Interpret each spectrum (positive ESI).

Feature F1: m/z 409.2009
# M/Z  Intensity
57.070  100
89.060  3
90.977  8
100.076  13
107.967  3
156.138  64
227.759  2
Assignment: Tentatively S-(dibutylcarbamoyldisulfanyl) N,N-dibutylcarbamothioate, CCCCN(CCCC)C(=O)SSSC(=O)N(CCCC)CCCC (C18H36N2O2S3, [M+H]+). Retention time: 8.0 min.
Annotated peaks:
  57.070: C4H9+
  100.076: C5H10NO+
  156.138: C9H18NO+
Possible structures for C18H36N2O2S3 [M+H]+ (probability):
  0.66 S-(dibutylcarbamoyldisulfanyl) N,N-dibutylcarbamothioate, CCCCN(CCCC)C(=O)SSSC(=O)N(CCCC)CCCC
  0.34 not listed

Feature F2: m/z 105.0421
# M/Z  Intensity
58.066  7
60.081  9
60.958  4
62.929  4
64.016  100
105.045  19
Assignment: Formula: undetermined. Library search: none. Retention time: 8.1 min.

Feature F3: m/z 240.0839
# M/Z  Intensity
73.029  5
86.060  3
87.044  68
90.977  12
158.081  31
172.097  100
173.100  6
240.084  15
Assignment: Likely formula C9H15NO5 ([M+Na]+, ion C9H15NNaO5+). This ion alone may not settle the call. Retention time: 8.1 min.
Annotated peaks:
  73.029: C3H5O2+
  87.044: C4H7O2+
  158.081: C7H12NO3+
  172.097: C8H14NO3+
  240.084: C9H15NNaO5+ precursor

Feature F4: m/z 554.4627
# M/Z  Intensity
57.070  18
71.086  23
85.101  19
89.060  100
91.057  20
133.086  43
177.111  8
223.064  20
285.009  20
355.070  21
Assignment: Likely formula C29H60O8 ([M+NH4]+, ion C29H64NO8+). Class: Organooxygen compounds. Retention time: 8.1 min.
Annotated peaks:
  57.070: C4H9+
  71.086: C5H11+
  85.101: C6H13+
Possible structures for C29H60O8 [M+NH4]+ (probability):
  0.44 CCCCCCCCCCCCCCCOCCOCCOCCOCCOCCOCCOCCO
  0.56 not listed

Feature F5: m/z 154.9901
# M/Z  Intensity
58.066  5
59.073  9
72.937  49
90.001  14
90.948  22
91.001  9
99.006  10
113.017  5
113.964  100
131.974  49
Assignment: Reads as inorganic or metal-containing ion. Retention time: 8.1 min.

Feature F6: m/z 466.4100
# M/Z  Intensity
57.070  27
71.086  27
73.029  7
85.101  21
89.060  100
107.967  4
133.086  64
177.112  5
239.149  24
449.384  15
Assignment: Tentatively CCCCCCCCCCCCCCCOCCOCCOCCOCCOCCO or a related isomer (C25H52O6, [M+NH4]+). Class: Organooxygen compounds. Retention time: 8.1 min.
Annotated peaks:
  57.070: C4H9+
  71.086: C5H11+
  73.029: C3H5O2+
  85.101: C6H13+
  239.149: C10H23O6+
  449.384: C25H53O6+
Possible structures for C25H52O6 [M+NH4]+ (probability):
  0.58 CCCCCCCCCCCCCCCOCCOCCOCCOCCOCCO
  0.42 not listed

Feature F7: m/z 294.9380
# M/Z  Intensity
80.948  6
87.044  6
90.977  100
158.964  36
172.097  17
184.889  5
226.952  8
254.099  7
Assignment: Reads as inorganic or metal-containing ion. Retention time: 8.1 min.

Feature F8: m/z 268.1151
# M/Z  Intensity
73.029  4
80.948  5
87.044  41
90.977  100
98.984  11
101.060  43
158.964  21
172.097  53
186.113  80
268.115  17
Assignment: Formula: undetermined. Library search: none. Retention time: 8.1 min.

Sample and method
Acquired on: Q Exactive
Run type: blank
Project: SEED - Fpr1
Repository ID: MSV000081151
